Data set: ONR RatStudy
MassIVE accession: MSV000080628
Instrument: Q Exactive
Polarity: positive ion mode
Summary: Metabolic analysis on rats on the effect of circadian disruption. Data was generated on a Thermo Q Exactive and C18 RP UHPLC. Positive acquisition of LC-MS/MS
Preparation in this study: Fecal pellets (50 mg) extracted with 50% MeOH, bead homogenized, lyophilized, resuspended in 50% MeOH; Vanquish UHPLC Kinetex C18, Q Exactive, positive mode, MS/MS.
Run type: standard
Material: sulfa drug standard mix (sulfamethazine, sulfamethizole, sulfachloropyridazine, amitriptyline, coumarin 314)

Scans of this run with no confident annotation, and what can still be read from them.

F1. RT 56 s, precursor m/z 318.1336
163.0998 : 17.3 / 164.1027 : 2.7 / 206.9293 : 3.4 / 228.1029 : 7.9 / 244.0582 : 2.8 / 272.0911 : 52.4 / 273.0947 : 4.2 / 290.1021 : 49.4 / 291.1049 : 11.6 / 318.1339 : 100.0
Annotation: C17H20NO5+; most likely C17H19NO5 as [M+H]+. No structure assigned. (p = 0.86).
Assigned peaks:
318.1339 = precursor
290.1021 = C15H16NO5+ loss of C2H4
272.0911 = C15H14NO4+ loss of C2H6O
228.1029 = C14H14NO2+ loss of C3H6O3
163.0998 = C10H13NO+•

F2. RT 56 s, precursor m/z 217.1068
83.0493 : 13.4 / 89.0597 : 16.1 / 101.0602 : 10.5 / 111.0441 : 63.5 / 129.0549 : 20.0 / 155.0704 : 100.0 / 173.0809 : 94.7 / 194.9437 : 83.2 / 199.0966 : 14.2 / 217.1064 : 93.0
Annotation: [M+H]+ of C10H16O5; best candidate, uncertain: Lactone G (AA-DEG), O=C1CCCCC(=O)OCCOCCO1. This scan alone may not settle the call. (p = 0.66).
Possible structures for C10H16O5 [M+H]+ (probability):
Lactone G (AA-DEG), O=C1CCCCC(=O)OCCOCCO1 (0.66)
none of these (0.34)
Assigned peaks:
217.1064 = precursor
199.0966 = C10H15O4+ loss of H2O
173.0809 = C8H13O4+ loss of C2H4O
155.0704 = C8H11O3+ loss of C2H6O2
129.0549 = C6H9O3+ loss of C4H8O2
111.0441 = C6H7O2+
101.0602 = C5H9O2+
89.0597 = C4H9O2+
83.0493 = C5H7O+

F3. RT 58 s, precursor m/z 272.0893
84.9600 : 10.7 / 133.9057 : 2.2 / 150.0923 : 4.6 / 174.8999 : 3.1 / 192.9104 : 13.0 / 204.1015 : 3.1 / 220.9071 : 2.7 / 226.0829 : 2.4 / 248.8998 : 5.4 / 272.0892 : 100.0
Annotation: Likely inorganic or metal-containing ion. (p = 0.80)

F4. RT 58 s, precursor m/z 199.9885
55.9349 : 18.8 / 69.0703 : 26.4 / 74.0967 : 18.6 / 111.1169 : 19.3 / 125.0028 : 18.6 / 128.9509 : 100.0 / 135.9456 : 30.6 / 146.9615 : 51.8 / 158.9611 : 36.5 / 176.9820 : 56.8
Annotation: Likely inorganic or metal-containing ion. (p = 0.80)

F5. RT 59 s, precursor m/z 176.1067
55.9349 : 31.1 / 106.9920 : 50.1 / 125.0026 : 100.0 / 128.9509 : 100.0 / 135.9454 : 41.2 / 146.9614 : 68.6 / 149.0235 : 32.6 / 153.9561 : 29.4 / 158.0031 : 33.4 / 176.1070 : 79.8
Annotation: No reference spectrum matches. No formula scored well.

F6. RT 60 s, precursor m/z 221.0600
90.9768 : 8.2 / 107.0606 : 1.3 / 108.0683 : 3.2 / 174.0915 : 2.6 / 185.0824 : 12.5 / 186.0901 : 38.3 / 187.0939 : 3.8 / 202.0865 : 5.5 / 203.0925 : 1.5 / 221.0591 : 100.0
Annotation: C10H10ClN4+; most likely C10H9ClN4 as [M+H]+. No structure assigned. (p = 0.84).
Possible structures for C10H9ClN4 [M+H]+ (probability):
4-N-(6-chloropyridazin-3-yl)benzene-1,4-diamine, Nc1ccc(Nc2ccc(Cl)nn2)cc1 (0.07)
Nc1ccc(Nc2nccc(Cl)n2)cc1 (in silico) (0.06)
4-N-(5-chloropyrimidin-2-yl)benzene-1,4-diamine, Nc1ccc(Nc2ncc(Cl)cn2)cc1 (0.06)
none of these (0.81)
Assigned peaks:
221.0591 = precursor
186.0901 = C10H10N4+•
185.0824 = C10H9N4+ loss of HCl

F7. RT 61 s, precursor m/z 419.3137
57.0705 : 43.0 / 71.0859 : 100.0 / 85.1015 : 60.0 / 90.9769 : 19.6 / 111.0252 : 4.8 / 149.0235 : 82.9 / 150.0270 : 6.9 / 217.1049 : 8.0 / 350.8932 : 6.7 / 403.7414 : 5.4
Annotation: C26H43O4+; most likely C26H42O4 as [M+H]+. No structure assigned. Class: Benzene and substituted derivatives. (p = 0.97).
Possible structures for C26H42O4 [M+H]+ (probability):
Diisononyl phthalate, CC(C)CCCCCCOC(=O)c1ccccc1C(=O)OCCCCCCC(C)C (0.30)
Bis(3,5,5-trimethylhexyl) phthalate, CC(CCOC(=O)c1ccccc1C(=O)OCCC(C)CC(C)(C)C)CC(C)(C)C (0.05)
bis(2,4-dimethylheptyl) benzene-1,2-dicarboxylate, CCCC(C)CC(C)COC(=O)c1ccccc1C(=O)OCC(C)CC(C)CCC (0.03)
none of these (0.62)
Assigned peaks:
149.0235 = C8H5O3+
85.1015 = C6H13+
71.0859 = C5H11+
57.0705 = C4H9+

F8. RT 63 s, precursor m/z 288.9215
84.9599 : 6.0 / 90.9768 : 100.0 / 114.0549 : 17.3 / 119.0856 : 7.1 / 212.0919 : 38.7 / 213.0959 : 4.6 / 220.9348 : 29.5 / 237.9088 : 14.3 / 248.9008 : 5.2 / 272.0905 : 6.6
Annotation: Likely inorganic or metal-containing ion. This scan alone may not settle the call. (p = 0.76)

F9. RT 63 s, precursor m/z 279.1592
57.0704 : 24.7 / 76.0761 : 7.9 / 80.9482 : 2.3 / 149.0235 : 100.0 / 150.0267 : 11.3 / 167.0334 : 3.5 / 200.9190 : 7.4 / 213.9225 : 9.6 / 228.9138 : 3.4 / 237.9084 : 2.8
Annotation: C16H23O4+; most likely C16H22O4 as [M+H]+. No structure assigned. Class: Benzene and substituted derivatives. This scan alone may not settle the call. (p = 0.84).
Possible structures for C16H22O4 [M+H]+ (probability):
Dibutyl phthalate, CCCCOC(=O)c1ccccc1C(=O)OCCCC (0.06)
Diisobutyl phthalate, CC(C)COC(=O)c1ccccc1C(=O)OCC(C)C (0.06)
Octyl hydrogen phthalate, CCCCCCCCOC(=O)c1ccccc1C(=O)O (0.04)
none of these (0.84)
Assigned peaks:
149.0235 = C8H5O3+
57.0704 = C4H9+

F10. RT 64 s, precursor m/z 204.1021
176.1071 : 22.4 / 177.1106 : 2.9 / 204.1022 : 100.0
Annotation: Best ion formula, uncertain: C12H14NO2+. (p = 0.87).
Assigned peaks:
204.1022 = precursor
176.1071 = C11H14NO+ loss of CO

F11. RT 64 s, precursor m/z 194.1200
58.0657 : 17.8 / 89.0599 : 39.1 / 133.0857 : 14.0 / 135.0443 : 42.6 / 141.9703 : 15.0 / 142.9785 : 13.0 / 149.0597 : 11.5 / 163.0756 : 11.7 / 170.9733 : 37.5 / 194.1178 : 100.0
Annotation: C11H16NO2+; most likely C11H15NO2 as [M+H]+. No structure assigned. (p = 0.87).
Assigned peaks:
194.1178 = precursor
163.0756 = C10H11O2+ loss of CH5N
149.0597 = C9H9O2+ loss of C2H7N
135.0443 = C8H7O2+ loss of C3H9N
58.0657 = C3H8N+

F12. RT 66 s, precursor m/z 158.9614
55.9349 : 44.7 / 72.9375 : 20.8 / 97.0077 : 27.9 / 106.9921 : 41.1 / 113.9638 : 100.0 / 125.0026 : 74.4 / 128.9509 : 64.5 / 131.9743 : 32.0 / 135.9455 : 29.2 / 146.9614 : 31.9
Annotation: Likely inorganic or metal-containing ion. (p = 0.80)

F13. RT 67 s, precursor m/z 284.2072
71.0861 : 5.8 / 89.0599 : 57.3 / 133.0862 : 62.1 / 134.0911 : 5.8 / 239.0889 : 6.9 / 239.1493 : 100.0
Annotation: [M+NH4]+ of C12H26O6; best candidate, uncertain: 3,6,9,12,15-Pentaoxaheptadecan-1-ol, CCOCCOCCOCCOCCOCCO. Class: Organooxygen compounds. (p = 0.54).
Possible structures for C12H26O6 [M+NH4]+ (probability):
3,6,9,12,15-Pentaoxaheptadecan-1-ol, CCOCCOCCOCCOCCOCCO (0.54)
none of these (0.46)
Assigned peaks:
239.1493 = C10H23O6+ loss of C2H7N
133.0862 = C6H13O3+
89.0599 = C4H9O2+
71.0861 = C5H11+

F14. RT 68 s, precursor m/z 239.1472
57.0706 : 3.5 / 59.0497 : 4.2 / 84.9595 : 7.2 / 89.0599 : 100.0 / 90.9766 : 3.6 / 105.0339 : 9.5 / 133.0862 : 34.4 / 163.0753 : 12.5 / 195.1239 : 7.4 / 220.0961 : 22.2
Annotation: [M+H]+ of C10H22O6; best candidate, uncertain: pentaethylene glycol, OCCOCCOCCOCCOCCO. Class: Organooxygen compounds. (p = 0.53).
Possible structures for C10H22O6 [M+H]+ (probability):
pentaethylene glycol, OCCOCCOCCOCCOCCO (0.53)
none of these (0.47)
Assigned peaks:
195.1239 = C8H19O5+ loss of C2H4O
133.0862 = C6H13O3+
105.0339 = C7H5O+
89.0599 = C4H9O2+
59.0497 = C3H7O+

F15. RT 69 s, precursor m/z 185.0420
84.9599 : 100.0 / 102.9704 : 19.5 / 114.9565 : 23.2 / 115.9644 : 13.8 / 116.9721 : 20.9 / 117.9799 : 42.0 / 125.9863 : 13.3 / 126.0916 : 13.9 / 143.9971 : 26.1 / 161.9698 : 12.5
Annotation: Likely inorganic or metal-containing ion. (p = 0.80)

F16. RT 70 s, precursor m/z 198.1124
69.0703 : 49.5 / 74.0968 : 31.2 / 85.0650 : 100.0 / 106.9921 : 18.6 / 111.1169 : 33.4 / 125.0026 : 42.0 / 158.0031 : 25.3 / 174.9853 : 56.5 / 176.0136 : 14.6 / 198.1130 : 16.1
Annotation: C10H16NO3+; most likely C10H15NO3 as [M+H]+. No structure assigned. (p = 0.71).
Assigned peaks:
198.1130 = precursor
111.1169 = C8H15+ loss of C2HNO3
85.0650 = C5H9O+
74.0968 = C4H12N+
69.0703 = C5H9+

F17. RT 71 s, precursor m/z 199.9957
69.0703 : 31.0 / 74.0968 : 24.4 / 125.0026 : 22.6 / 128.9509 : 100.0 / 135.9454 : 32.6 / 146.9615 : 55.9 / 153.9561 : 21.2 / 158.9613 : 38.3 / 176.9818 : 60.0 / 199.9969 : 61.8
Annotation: Likely inorganic or metal-containing ion. (p = 0.80)

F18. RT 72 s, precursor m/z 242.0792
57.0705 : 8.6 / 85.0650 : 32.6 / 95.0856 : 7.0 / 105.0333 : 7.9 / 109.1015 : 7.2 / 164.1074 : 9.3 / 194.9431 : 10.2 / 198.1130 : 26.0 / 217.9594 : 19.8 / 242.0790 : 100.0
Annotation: Best ion formula, uncertain: C12H13NNaO3+. Another ion of the same compound would help confirm this.

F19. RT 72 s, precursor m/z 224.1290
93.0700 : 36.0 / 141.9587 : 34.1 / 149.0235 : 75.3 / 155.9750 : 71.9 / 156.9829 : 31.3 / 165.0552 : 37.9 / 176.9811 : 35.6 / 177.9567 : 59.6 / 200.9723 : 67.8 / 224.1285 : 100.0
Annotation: Best ion formula, uncertain: C12H18NO3+. Much of the strong signal is not assigned to this ion.

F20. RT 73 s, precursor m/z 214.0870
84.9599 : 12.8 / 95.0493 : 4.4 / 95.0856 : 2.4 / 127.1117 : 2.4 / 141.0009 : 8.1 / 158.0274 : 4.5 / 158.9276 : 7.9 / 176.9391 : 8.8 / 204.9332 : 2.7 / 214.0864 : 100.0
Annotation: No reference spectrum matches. No formula scored well.

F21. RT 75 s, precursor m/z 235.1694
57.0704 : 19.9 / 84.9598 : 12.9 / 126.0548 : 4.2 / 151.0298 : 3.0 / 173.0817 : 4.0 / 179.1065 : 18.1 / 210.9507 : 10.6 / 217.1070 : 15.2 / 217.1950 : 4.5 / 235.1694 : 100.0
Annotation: [M+H]+ of C15H22O2; best candidate, uncertain: 3,5-Ditert-butyl-4-hydroxybenzaldehyde, CC(C)(C)c1cc(C=O)cc(C(C)(C)C)c1O.

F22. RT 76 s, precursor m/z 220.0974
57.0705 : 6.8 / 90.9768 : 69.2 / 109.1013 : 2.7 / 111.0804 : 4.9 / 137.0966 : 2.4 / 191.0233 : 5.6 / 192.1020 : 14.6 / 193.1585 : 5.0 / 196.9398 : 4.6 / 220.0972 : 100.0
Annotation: Best ion formula, uncertain: C12H14NO3+.

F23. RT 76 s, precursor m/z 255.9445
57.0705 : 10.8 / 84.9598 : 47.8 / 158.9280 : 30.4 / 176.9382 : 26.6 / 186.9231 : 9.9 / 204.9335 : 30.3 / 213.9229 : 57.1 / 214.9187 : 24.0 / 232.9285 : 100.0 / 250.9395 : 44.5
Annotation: Likely inorganic or metal-containing ion. (p = 0.80)

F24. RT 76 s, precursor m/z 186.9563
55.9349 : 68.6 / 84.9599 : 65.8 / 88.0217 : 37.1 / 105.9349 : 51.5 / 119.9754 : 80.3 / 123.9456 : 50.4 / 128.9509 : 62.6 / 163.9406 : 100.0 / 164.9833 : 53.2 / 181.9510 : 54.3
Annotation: Likely inorganic or metal-containing ion. (p = 0.80)

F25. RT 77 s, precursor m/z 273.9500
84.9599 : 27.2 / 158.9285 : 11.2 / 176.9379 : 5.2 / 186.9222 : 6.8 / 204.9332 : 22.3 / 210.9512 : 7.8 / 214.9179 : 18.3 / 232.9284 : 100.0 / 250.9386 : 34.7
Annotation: Likely inorganic or metal-containing ion. (p = 0.80)

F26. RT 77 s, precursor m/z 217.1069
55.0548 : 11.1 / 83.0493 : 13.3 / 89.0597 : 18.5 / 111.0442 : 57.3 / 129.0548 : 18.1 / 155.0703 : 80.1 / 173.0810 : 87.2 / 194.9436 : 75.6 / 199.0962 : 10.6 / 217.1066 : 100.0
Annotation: [M+H]+ of C10H16O5; a weak lead is Lactone G (AA-DEG), O=C1CCCCC(=O)OCCOCCO1 or something close to it. (p = 0.59).
Possible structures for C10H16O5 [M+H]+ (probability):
Lactone G (AA-DEG), O=C1CCCCC(=O)OCCOCCO1 (0.38)
none of these (0.62)
Assigned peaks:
217.1066 = precursor
199.0962 = C10H15O4+ loss of H2O
173.0810 = C8H13O4+ loss of C2H4O
155.0703 = C8H11O3+ loss of C2H6O2
129.0548 = C6H9O3+ loss of C4H8O2
111.0442 = C6H7O2+
89.0597 = C4H9O2+
83.0493 = C5H7O+
55.0548 = C4H7+

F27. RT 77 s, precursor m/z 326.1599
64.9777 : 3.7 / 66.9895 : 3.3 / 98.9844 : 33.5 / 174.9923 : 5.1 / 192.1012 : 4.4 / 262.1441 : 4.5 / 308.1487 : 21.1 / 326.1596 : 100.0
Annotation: Best ion formula, uncertain: C16H24NO6+.

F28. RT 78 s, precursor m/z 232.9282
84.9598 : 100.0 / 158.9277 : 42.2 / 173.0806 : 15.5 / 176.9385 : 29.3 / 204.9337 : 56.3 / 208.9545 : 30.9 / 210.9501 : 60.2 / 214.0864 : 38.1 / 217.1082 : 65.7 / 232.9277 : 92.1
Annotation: Likely inorganic or metal-containing ion. (p = 0.80)

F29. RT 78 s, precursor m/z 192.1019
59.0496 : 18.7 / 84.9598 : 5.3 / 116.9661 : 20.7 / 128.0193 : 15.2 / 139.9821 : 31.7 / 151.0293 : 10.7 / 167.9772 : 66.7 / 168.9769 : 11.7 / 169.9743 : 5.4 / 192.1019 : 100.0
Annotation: Best ion formula, uncertain: C11H14NO2+. Much of the strong signal is not assigned to this ion.

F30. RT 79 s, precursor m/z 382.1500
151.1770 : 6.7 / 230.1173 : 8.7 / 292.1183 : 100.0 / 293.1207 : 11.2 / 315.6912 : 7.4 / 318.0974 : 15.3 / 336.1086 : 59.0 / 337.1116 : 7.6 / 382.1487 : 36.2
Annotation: Best ion formula, uncertain: C18H24NO8+. (p = 0.50).
Assigned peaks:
382.1487 = precursor
336.1086 = C16H18NO7+ loss of C2H6O
318.0974 = C16H16NO6+ loss of C2H8O2
292.1183 = C15H18NO5+ loss of C3H6O3
230.1173 = C14H16NO2+

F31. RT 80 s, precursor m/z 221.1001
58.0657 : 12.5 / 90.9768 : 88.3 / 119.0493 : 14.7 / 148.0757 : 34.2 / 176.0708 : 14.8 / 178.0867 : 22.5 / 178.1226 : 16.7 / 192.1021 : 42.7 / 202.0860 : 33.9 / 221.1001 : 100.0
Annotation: Best ion formula, uncertain: C12H14NO3+. What was isolated is the M+1 isotope of that ion. (p = 0.58)

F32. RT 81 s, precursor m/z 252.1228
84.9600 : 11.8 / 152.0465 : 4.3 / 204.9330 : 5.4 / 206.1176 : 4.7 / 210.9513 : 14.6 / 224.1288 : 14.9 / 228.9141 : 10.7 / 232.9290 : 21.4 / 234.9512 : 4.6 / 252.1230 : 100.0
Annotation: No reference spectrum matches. No formula scored well. Precursor loses CO to 224.1288, CH2O2 to 206.1176.

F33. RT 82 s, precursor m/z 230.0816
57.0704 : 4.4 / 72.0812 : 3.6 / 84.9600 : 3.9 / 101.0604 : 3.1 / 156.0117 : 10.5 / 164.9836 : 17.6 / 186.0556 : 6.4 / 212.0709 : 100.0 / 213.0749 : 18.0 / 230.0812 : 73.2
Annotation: Best ion formula, uncertain: C13H12NO3+. (p = 0.74).
Assigned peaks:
230.0812 = precursor
212.0709 = C13H10NO2+ loss of H2O
186.0556 = C11H8NO2+ loss of C2H4O

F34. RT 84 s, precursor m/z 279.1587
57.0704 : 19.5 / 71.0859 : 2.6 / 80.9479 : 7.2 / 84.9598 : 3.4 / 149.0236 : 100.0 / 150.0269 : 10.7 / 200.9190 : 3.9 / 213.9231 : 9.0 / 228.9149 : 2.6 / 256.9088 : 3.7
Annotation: C16H23O4+; most likely C16H22O4 as [M+H]+. No structure assigned. (p = 0.99).
Possible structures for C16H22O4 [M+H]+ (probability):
Dibutyl phthalate, CCCCOC(=O)c1ccccc1C(=O)OCCCC (0.30)
Diisobutyl phthalate, CC(C)COC(=O)c1ccccc1C(=O)OCC(C)C (0.06)
none of these (0.64)
Assigned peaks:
149.0236 = C8H5O3+
57.0704 = C4H9+
